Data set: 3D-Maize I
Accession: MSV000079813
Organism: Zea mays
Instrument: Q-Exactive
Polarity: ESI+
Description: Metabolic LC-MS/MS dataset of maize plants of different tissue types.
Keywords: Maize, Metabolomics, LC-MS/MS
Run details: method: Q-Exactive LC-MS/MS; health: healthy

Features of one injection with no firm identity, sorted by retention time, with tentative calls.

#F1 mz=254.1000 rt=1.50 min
- intense (above 30% of base peak): 172.097 [C8H14NO3+]; 87.045 [C4H7O2+]
- moderate (10-30%): 254.104; 186.112 [C9H16NO3+]; 173.100; 101.060 [C5H9O2+]
- faint (below 10%): 232.931; 213.926; 194.082 [C10H12NO3+]; 191.109; 158.083; 86.061 [C4H8NO+]; 84.961
-> [M+Na]+ of C10H17NO5; best candidate, uncertain: 2-[acetyl(2-acetyloxyethyl)amino]ethyl acetate, CC(=O)OCCN(CCOC(C)=O)C(C)=O. Likely class: Carboxylic acids and derivatives.
Structure candidates for C10H17NO5 [M+Na]+, most likely first: 2-[acetyl(2-acetyloxyethyl)amino]ethyl acetate, CC(=O)OCCN(CCOC(C)=O)C(C)=O: 0.64; not listed: 0.36

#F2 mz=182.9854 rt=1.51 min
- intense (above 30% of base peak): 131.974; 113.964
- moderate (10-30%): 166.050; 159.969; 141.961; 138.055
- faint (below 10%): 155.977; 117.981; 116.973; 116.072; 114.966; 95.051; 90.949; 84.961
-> Likely inorganic or metal-containing ion.

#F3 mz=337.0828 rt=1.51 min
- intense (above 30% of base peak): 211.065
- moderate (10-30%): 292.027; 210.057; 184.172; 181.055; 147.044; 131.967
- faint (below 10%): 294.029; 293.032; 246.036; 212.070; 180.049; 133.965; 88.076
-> Neutral losses: C2H7N to 292.027. Fragments with one fitting formula: 88.076 C4H10NO+. Formula: undetermined. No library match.
